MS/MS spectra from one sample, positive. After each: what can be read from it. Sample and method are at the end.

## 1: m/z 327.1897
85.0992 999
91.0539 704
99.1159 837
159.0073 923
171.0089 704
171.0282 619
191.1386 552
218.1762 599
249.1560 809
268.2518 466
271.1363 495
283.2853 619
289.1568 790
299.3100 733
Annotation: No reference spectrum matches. Ranked ion formulas (unconfirmed): C16H27N2O5+, score 0.17. Fragments with one fitting formula: 99.1159 C7H15+, 85.0992 C6H13+. RT 6.2 min.

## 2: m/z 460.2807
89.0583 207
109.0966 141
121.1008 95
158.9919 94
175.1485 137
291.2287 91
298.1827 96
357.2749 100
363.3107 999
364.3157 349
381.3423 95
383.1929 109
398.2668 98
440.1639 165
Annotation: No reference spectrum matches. Ranked ion formulas (unconfirmed): C21H44NNaO6P+, score 0.20. Fragments with one fitting formula: 89.0583 C4H9O2+. Commonly read as 89.0583 (polyethylene glycol unit), though other structures fit. RT 6.2 min.

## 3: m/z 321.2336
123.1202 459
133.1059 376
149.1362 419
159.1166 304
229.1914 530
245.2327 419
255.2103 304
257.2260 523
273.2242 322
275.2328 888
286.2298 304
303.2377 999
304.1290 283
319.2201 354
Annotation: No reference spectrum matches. No confident formula. RT 6.2 min.

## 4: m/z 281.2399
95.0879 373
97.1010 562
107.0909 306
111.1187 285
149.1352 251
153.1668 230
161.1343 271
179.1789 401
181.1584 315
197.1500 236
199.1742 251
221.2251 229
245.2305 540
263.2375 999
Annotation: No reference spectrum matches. No confident formula. RT 6.2 min.

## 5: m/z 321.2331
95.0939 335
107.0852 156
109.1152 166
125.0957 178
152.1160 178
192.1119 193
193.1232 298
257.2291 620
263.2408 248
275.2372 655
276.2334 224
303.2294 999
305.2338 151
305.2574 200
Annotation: Tentative composition C20H31O3+. The selected precursor is its M+2 isotope peak. RT 6.2 min.

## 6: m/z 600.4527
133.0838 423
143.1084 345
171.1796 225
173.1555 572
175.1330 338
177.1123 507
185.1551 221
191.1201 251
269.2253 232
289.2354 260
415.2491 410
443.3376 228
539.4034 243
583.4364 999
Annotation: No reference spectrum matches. No confident formula. Fragments with one fitting formula: 143.1084 C8H15O2+. RT 6.7 min.

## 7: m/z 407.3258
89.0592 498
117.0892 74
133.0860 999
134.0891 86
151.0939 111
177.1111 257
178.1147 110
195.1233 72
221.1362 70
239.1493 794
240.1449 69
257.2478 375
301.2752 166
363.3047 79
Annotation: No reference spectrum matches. No confident formula. Fragments with one fitting formula: 89.0592 C4H9O2+. Commonly read as 89.0592 (polyethylene glycol unit), though other structures fit. RT 6.7 min.

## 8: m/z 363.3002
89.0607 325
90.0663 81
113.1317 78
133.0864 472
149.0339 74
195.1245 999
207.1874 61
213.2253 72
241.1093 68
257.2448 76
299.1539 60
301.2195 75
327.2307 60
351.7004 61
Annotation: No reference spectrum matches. No confident formula. Fragments with one fitting formula: 113.1317 C8H17+, 89.0607 C4H9O2+. Commonly read as 89.0607 (polyethylene glycol unit), though other structures fit. RT 6.7 min.

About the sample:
Sample origin: Homo sapiens
Mass spectrometer: maXis
Preparation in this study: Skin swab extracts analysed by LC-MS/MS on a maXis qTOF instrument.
Material: skin swab extract
Dataset: skin swabs
MassIVE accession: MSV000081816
